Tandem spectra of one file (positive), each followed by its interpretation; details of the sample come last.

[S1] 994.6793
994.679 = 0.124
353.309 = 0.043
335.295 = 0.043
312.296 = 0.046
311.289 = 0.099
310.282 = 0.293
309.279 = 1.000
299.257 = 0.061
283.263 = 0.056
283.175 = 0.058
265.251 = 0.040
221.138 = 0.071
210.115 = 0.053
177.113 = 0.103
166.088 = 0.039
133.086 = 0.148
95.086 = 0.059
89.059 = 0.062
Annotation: Low-mass fragments fit 95.086 C7H11+, 89.059 C4H9O2+. RT 8.9 min.

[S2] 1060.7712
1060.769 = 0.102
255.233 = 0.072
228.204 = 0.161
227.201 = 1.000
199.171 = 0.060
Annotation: Ion C54H110NO18+, likely [M+NH4]+ of C54H106O18; structure open. RT 8.6 min.
Possible structures for C54H106O18 [M+NH4]+ (probability): CCCCCCCCCCCC(=O)OCCOCCOCCOCCOCCOCCOCCOCCOCCOCCOCCOCCOCCOCCOCCOC(=O)CCCCCCCCCCC (in silico): 12%; CCCCCCCCCCCCCC(=O)OCCOCCOCCOCCOCCOCCOCCOCCOCCOCCOCCOCCOCCOCCOCCOC(=O)CCCCCCCCC (in silico): 5%; none of these: 83%
Assigned peaks: 199.171 C12H23O2+; 227.201 C14H27O2+; 255.233 C16H31O2+; 1060.769 C54H110NO18+ (precursor)

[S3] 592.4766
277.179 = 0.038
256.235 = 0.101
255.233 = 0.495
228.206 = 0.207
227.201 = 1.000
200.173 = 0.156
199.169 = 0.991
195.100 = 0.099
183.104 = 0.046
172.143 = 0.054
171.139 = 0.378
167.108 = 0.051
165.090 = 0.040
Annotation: Ion C32H66NO8+, likely [M+NH4]+ of C32H62O8; structure open. This scan alone may not settle the call. RT 8.6 min.
Possible structures for C32H62O8 [M+NH4]+ (probability): CCCCCCCCCCCCCC(=O)OCCOCCOCCOCCOCCOC(=O)CCCCCCC (in silico): 16%; CCCCCCCCCCCC(=O)OCCOCCOCCOCCOCCOC(=O)CCCCCCCCC: 3%; none of these: 81%
Assigned peaks: 171.139 C10H19O2+; 199.169 C12H23O2+; 227.201 C14H27O2+; 255.233 C16H31O2+

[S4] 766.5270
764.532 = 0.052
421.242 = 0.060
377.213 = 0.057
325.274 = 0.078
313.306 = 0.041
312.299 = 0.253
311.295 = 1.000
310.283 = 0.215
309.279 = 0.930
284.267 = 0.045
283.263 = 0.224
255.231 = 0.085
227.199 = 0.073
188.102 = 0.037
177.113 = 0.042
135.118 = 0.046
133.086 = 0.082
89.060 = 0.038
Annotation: Ion formula probably C37H77NNaO13+. This ion alone may not settle the call. RT 9.2 min.
Assigned peaks: 133.086 C6H13O3+; 135.118 C10H15+; 177.113 C8H17O4+; 227.199 C14H27O2+; 255.231 C16H31O2+; 283.263 C18H35O2+; 311.295 C20H39O2+

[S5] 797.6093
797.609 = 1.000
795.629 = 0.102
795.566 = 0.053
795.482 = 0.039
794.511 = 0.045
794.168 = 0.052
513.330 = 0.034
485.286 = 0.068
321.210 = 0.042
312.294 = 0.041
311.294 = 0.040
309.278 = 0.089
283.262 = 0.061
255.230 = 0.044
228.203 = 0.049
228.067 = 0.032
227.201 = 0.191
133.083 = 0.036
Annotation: Ion formula probably C44H86NaO10+. This ion alone may not settle the call. RT 8.9 min.

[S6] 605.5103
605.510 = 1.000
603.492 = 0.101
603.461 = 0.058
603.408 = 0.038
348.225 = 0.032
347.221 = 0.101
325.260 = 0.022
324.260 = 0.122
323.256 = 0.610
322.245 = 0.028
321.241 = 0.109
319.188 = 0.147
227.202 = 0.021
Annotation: Ion C36H70NaO5+, likely [M+Na]+ of C36H70O5; structure open. This ion alone may not settle the call. RT 9.3 min.

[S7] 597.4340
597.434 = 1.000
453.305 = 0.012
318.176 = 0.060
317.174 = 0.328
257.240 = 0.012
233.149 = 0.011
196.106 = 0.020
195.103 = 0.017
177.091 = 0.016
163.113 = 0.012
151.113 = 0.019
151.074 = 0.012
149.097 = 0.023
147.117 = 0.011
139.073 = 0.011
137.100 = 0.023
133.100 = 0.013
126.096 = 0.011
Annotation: Ion formula probably C32H62NaO8+. This ion alone may not settle the call. RT 8.6 min.

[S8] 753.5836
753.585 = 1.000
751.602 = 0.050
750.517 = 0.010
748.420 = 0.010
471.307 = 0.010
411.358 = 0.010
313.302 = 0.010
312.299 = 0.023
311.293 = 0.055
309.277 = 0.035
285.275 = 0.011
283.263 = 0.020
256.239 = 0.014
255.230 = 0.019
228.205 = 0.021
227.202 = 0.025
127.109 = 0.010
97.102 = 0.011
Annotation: Unknown. RT 9.0 min.

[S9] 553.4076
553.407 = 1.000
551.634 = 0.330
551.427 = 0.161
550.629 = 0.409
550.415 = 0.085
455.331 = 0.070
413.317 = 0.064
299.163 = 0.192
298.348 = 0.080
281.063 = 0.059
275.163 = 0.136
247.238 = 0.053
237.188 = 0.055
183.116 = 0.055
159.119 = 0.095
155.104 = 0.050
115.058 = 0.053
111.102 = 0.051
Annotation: Unknown. RT 8.7 min.

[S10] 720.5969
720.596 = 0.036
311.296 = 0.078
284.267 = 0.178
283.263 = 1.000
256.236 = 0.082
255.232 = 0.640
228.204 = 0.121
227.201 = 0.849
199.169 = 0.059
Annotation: Likely CCCCCCCCCCCCCCCC(=O)OCCOCCOCCOCCOCCOCCOC(=O)CCCCCCCCCCC or a close isomer (C40H78O9, [M+NH4]+). RT 9.7 min.
Assigned peaks: 199.169 C12H23O2+; 227.201 C14H27O2+; 255.232 C16H31O2+; 283.263 C18H35O2+; 311.296 C20H39O2+; 720.596 C40H82NO9+ (precursor)

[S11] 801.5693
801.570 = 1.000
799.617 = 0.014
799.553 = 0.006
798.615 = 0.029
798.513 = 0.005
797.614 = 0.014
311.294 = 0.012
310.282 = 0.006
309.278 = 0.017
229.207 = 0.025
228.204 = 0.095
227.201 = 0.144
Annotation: Tentatively CCCCCCCCCCCC(=O)OCCOCCOCCOCCOCCOCCOCCOCCOCCOC(=O)CCCCCCCCCCC or a related isomer (C42H82O12, [M+Na]+). RT 8.8 min.
Possible structures for C42H82O12 [M+Na]+ (probability): CCCCCCCCCCCC(=O)OCCOCCOCCOCCOCCOCCOCCOCCOCCOC(=O)CCCCCCCCCCC: 66%; none of these: 34%
Assigned peaks: 227.201 C14H27O2+; 311.294 C20H39O2+; 801.570 C42H82NaO12+ (precursor)

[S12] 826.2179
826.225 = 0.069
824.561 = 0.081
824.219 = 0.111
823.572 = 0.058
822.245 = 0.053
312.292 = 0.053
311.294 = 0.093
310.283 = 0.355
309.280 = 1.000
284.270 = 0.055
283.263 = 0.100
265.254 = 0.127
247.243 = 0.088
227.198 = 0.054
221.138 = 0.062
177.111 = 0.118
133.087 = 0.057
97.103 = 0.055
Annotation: Low-mass fragments fit 133.087 C6H13O3+. RT 9.4 min.

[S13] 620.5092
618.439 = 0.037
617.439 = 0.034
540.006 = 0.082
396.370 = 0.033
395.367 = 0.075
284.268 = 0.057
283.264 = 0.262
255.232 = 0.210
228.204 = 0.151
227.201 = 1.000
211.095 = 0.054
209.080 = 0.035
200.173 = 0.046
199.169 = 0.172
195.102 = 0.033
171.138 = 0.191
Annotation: Tentatively CCCCCCCCCCCCCCCC(=O)OCCOCCOCCOCCOCCOC(=O)CCCCCCC or a related isomer (C34H66O8, [M+NH4]+). RT 9.0 min.
Possible structures for C34H66O8 [M+NH4]+ (probability): CCCCCCCCCCCC(=O)OCCOCCOCCOCCOCCOC(=O)CCCCCCCCCCC: 30%; CCCCCCCCCCCCCCCC(=O)OCCOCCOCCOCCOCCOC(=O)CCCCCCC: 30%; CCCCCCCCCCCCCCCC(=O)OCCOCCOCCOCCOCCOC(=O)C(CC)CCCC: 4%; none of these: 36%
Assigned peaks: 171.138 C10H19O2+; 199.169 C12H23O2+; 227.201 C14H27O2+; 255.232 C16H31O2+; 283.264 C18H35O2+

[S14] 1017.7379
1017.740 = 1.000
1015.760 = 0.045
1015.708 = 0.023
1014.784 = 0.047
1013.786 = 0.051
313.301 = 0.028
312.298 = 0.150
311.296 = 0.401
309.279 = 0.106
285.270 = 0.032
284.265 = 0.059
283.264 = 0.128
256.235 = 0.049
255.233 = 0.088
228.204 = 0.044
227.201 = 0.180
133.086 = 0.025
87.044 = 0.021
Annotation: Tentatively CCCCCCCCCCCCCCCCCC(=O)OCCOCCOCCOCCOCCOCCOCCOCCOCCOCCOCCOCCOC(=O)CCCCCCCCCCC or a related isomer (C54H106O15, [M+Na]+). This ion alone may not settle the call. RT 9.9 min.
Assigned peaks: 87.044 C4H7O2+; 227.201 C14H27O2+; 255.233 C16H31O2+; 283.264 C18H35O2+; 311.296 C20H39O2+; 1017.740 C54H106NaO15+ (precursor)

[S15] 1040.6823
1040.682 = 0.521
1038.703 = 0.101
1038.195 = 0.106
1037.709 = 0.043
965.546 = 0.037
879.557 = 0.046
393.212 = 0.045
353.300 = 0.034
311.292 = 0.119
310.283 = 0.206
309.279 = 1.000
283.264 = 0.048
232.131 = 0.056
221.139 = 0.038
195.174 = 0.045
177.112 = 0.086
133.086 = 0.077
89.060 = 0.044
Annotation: Ion formula probably C48H90N13O12+. RT 8.9 min.
Assigned peaks: 195.174 C13H23O+; 283.264 C18H35O2+; 311.292 C16H35N6+; 879.557 C43H75N8O11+; 1040.682 C48H90N13O12+ (precursor)

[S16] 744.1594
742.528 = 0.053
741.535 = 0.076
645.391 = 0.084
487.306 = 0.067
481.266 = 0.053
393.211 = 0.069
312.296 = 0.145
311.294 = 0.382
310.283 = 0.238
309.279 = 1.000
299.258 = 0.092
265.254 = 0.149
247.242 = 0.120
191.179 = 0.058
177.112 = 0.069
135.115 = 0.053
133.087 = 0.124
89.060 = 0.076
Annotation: Low-mass fragments fit 133.087 C6H13O3+, 89.060 C4H9O2+. RT 8.9 min.

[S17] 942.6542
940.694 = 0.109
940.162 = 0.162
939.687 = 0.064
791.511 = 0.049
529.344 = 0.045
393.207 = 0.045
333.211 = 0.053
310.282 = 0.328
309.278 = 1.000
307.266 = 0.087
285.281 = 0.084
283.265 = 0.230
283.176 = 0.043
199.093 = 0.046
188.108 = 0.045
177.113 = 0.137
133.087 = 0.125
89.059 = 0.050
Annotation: Low-mass fragments fit 133.087 C6H13O3+, 89.059 C4H9O2+. RT 9.9 min.

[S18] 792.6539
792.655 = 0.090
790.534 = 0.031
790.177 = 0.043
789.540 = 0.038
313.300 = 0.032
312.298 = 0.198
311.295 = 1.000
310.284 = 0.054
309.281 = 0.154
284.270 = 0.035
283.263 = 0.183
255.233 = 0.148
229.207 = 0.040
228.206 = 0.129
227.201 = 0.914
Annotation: Tentatively CCCCCCCCCCCCCCCCCC(=O)OCCOCCOCCOCCOCCOCCOCCOC(=O)CCCCCCCCCCC or a related isomer (C44H86O10, [M+NH4]+). RT 8.9 min.
Possible structures for C44H86O10 [M+NH4]+ (probability): CCCCCCCCCCCCCCCCCC(=O)OCCOCCOCCOCCOCCOCCOCCOC(=O)CCCCCCCCCCC: 55%; none of these: 45%
Assigned peaks: 227.201 C14H27O2+; 255.233 C16H31O2+; 283.263 C18H35O2+; 311.295 C20H39O2+; 792.655 C44H90NO10+ (precursor)

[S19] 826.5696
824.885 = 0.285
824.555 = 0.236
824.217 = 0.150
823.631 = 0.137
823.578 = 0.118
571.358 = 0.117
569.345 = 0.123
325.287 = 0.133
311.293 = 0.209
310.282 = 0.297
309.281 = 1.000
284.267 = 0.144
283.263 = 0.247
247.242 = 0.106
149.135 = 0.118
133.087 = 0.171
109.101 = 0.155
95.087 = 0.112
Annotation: Low-mass fragments fit 133.087 C6H13O3+, 109.101 C8H13+. Commonly read as 133.087 (polyethylene glycol unit), though other structures fit. RT 9.3 min.

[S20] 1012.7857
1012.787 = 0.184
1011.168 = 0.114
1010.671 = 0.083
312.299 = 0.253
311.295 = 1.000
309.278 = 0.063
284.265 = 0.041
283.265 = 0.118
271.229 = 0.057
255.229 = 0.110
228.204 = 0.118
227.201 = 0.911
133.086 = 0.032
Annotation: Likely CCCCCCCCCCCCCCCCCC(=O)OCCOCCOCCOCCOCCOCCOCCOCCOCCOCCOCCOCCOC(=O)CCCCCCCCCCC or a close isomer (C54H106O15, [M+NH4]+). RT 9.9 min.
Possible structures for C54H106O15 [M+NH4]+ (probability): CCCCCCCCCCCCCCCCCC(=O)OCCOCCOCCOCCOCCOCCOCCOCCOCCOCCOCCOCCOC(=O)CCCCCCCCCCC: 72%; none of these: 28%
Assigned peaks: 227.201 C14H27O2+; 283.265 C18H35O2+; 311.295 C20H39O2+; 1012.787 C54H110NO15+ (precursor)

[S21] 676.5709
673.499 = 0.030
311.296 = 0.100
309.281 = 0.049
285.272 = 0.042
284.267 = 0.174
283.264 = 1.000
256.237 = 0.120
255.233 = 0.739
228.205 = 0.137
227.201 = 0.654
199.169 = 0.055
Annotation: Likely CCCCCCCCCCCCCCCC(=O)OCCOCCOCCOCCOCCOC(=O)CCCCCCCCCCC or a close isomer (C38H74O8, [M+NH4]+). RT 9.8 min.
Possible structures for C38H74O8 [M+NH4]+ (probability): CCCCCCCCCCCCCCCC(=O)OCCOCCOCCOCCOCCOC(=O)CCCCCCCCCCC: 71%; none of these: 29%
Assigned peaks: 199.169 C12H23O2+; 227.201 C14H27O2+; 255.233 C16H31O2+; 283.264 C18H35O2+; 311.296 C20H39O2+

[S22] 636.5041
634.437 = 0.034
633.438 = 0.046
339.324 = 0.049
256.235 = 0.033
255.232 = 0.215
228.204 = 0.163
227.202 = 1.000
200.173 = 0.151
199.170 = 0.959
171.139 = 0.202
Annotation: Likely CCCCCCCCCCCC(=O)OCCOCCOCCOCCOCCOCCOC(=O)CCCCCCCCC or a close isomer (C34H66O9, [M+NH4]+). RT 8.6 min.
Possible structures for C34H66O9 [M+NH4]+ (probability): CCCCCCCCCCCC(=O)OCCOCCOCCOCCOCCOCCOC(=O)CCCCCCCCC: 73%; none of these: 27%
Assigned peaks: 171.139 C10H19O2+; 199.170 C12H23O2+; 227.202 C14H27O2+; 255.232 C16H31O2+; 339.324 C22H43O2+

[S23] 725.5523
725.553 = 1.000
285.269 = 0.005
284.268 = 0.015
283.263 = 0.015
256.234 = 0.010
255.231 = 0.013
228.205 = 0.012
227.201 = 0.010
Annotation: Tentatively CCCCCCCCCCCCCCCC(=O)OCCOCCOCCOCCOCCOCCOC(=O)CCCCCCCCCCC or a related isomer (C40H78O9, [M+Na]+). RT 9.7 min.

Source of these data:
Species: Homo sapiens
Acquired on: maXis
Study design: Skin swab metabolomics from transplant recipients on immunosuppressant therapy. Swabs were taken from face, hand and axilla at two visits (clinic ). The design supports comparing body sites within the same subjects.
Clinical group: transplant recipients, chronic illness
Treatment: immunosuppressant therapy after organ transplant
Method: reverse phase C18, ESI positive, maXis Impact HD
Time: lab visit
Side: Left
Extract: methanol 100%
Material: face skin swab
Study: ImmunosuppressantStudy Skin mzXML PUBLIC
